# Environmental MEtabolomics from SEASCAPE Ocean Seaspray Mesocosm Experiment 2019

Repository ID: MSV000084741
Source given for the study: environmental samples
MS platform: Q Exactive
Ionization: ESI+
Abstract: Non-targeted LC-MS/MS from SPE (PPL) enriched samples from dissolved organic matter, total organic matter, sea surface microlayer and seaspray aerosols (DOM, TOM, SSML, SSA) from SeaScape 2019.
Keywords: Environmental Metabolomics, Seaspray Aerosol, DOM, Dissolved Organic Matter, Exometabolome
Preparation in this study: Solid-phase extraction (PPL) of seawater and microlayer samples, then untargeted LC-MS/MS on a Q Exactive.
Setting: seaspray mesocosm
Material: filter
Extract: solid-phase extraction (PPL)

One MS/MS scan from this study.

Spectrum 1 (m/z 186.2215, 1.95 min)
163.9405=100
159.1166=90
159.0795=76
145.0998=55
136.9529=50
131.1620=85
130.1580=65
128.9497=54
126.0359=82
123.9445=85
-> Best ion formula, uncertain: C12H28N+. Much of the strong signal is not assigned to this ion.
